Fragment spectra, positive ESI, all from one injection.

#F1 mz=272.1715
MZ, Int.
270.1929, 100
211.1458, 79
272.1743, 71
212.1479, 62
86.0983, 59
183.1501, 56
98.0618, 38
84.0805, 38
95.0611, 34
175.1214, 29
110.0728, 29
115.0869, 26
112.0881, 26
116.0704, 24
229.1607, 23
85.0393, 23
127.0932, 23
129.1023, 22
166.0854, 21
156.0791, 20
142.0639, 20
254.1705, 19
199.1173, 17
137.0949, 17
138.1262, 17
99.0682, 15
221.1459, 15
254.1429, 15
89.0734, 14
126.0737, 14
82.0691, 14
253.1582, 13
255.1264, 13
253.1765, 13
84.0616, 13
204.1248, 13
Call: Fragments with one fitting formula: 115.0869 C5H11N2O+, 95.0611 C5H7N2+, 85.0393 C3H5N2O+, 84.0805 C5H10N+. Commonly read as 84.0805 (lysine or pipecolate immonium), though other structures fit. Elutes at 1.5 min.

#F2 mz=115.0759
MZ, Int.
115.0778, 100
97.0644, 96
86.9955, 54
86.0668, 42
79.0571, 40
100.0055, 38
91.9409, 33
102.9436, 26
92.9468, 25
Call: Likely formula C6H10O2 ([M+H]+, ion C6H11O2+). Elutes at 9.7 min.

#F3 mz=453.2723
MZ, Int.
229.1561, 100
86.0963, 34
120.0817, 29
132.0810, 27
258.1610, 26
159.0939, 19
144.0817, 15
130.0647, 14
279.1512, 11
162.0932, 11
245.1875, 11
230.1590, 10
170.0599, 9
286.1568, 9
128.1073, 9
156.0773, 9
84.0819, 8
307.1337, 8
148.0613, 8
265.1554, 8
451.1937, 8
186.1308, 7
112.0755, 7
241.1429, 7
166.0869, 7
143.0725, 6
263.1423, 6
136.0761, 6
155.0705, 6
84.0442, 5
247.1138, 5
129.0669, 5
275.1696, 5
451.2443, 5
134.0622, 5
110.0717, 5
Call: Likely formula C22H36N4O6 ([M+H]+, ion C22H37N4O6+). Estimated probability 0.77. Elutes at 2.9 min.
Peaks: 265.1554 C14H21N2O3+; 263.1423 C19H19O+; 258.1610 C15H20N3O+; 247.1138 C18H15O+; 245.1875 C12H25N2O3+; 241.1429 C13H21O4+; 229.1561 C11H21N2O3+; 170.0599 C11H8NO+; 166.0869 C9H12NO2+; 156.0773 C6H10N3O2+; 155.0705 C8H11O3+; 148.0613 C5H10NO4+; 144.0817 C10H10N+; 136.0761 C8H10NO+; 132.0810 C9H10N+; 130.0647 C9H8N+; 129.0669 C5H9N2O2+; 128.1073 C7H14NO+; 120.0817 C8H10N+; 112.0755 C6H10NO+; 110.0717 C5H8N3+; 86.0963 C5H12N+; 84.0819 C5H10N+; 84.0442 C4H6NO+

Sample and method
Source: Eggerthella lenta
Mass spectrometer: maXis
Preparation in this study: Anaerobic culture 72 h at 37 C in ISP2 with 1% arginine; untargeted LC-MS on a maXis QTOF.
Method: maXis
Time: 72 h
Setting: anaerobic, 37 C
Medium: ISP2 with 1% arginine
Strain: AB8n2
Dataset: UCSF E lenta cultures of 30 isolates
Repository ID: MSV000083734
